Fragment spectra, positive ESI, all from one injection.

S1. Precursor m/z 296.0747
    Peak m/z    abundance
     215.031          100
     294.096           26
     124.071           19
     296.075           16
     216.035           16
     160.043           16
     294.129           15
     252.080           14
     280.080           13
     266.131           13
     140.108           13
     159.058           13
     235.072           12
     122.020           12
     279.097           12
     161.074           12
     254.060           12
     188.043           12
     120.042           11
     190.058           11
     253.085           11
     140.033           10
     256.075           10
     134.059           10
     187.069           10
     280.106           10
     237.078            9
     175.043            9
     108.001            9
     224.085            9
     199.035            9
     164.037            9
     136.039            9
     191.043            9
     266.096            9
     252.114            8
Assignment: Losses from the precursor: C6H8O6 to 120.042. Fragments with one fitting formula: 140.108 C8H14NO+. RT 3.0 min.

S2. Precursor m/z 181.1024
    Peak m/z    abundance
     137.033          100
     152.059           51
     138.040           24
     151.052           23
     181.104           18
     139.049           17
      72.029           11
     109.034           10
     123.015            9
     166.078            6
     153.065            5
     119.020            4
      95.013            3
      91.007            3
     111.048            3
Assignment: Ion formula probably C14H13+. This spectrum alone may not be enough to confirm it. Much of the strong signal is not assigned to this ion. RT 3.2 min.

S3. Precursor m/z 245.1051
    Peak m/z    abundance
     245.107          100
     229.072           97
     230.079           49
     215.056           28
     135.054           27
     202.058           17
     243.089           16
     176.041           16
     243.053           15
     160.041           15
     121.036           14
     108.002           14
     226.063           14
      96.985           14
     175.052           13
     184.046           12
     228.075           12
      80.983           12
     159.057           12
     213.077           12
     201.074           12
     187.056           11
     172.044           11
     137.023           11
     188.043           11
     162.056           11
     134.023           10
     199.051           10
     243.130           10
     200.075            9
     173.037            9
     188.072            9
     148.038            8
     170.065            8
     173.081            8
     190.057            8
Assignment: Ranked ion formulas (unconfirmed): C12H13N4O2+ (score 0.38, explains 34%). Losses from the precursor: CH4O to 213.077. RT 3.4 min.

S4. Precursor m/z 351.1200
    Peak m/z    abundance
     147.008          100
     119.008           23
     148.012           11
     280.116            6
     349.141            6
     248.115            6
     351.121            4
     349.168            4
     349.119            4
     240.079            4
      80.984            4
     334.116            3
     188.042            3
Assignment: Ranked ion formulas (unconfirmed): C16H19N2O7+ (score 0.50, explains 64%). Top candidate: [M+H]+ of C16H18N2O7. If C16H19N2O7+: assigned ions: 280.116 C14H18NO5+, 119.008 C2H3N2O4+. RT 3.5 min.

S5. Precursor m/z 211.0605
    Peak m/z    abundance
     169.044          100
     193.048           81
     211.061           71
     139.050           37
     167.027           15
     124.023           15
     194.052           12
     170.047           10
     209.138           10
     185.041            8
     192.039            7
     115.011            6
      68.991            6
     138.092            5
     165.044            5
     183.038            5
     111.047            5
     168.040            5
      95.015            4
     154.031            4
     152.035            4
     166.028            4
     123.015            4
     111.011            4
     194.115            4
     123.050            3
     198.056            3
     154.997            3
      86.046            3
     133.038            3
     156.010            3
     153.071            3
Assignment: No confident match or formula. RT 4.1 min.

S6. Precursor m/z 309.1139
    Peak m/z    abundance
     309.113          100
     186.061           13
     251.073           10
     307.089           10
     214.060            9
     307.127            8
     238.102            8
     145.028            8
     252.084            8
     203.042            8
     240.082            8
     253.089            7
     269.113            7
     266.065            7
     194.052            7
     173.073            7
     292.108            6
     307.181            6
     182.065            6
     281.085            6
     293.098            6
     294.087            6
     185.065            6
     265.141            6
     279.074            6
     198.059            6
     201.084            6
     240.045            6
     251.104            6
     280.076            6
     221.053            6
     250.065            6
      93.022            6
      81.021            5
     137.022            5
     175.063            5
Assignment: Ion formula probably C19H17O4+. This scan alone may not settle the call. RT 4.1 min.

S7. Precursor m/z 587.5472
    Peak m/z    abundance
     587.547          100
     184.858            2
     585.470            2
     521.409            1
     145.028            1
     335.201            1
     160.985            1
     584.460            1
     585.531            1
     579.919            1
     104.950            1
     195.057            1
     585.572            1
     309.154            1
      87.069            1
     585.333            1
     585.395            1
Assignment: Reads as inorganic or metal-containing ion. This scan alone may not settle the call. Confidence 0.78. RT 7.0 min.

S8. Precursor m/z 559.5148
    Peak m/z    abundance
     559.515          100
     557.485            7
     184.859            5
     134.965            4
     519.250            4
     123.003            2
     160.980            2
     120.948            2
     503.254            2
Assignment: Reads as inorganic or metal-containing ion. This scan alone may not settle the call. Confidence 0.66. RT 7.6 min.

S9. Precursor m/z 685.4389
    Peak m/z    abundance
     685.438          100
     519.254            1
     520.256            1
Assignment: Ion formula probably C42H63NaO4P+. This ion alone may not settle the call. RT 8.0 min.

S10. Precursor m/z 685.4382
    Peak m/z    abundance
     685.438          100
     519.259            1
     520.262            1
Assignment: Ion formula probably C42H63NaO4P+. This ion alone may not settle the call. RT 8.0 min.

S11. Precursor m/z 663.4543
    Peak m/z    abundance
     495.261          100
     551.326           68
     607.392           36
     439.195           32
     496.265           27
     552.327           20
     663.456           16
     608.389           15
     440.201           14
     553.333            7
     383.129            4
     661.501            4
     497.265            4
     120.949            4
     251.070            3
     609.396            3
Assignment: Ion formula probably C42H64O4P+. This ion alone may not settle the call. RT 8.5 min.

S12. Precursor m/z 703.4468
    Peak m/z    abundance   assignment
     607.391          100
     551.325           79
     663.456           56 C42H64O4P+ loss of HNaO
     495.264           48
     701.412           22
     439.200           12 C24H33NaO4P+
     552.323           12
     608.397            9
     496.267            8
     664.458            7
     186.962            6
     701.500            6
     615.491            5
     559.511            4
     701.606            4
     363.149            4
     176.033            4
     367.166            4
     107.924            4
Assignment: Ion formula probably C42H65NaO5P+. Confidence 0.87. RT 8.6 min.

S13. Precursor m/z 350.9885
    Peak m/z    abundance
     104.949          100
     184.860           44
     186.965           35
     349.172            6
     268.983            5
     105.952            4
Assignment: Reads as inorganic or metal-containing ion. Confidence 0.80. RT 9.2 min.

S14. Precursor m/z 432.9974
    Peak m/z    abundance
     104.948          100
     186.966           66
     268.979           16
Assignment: Reads as inorganic or metal-containing ion. Confidence 0.80. RT 9.4 min.

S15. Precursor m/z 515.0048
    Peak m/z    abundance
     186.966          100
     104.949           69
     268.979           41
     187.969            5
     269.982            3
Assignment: Reads as inorganic or metal-containing ion. Confidence 0.80. RT 9.4 min.

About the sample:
Source: Paenibacillus peoriae
MS platform: impact HD
Time: day 2
Material: ground coffee culture extract
Extract: 50% methanol in water
Project: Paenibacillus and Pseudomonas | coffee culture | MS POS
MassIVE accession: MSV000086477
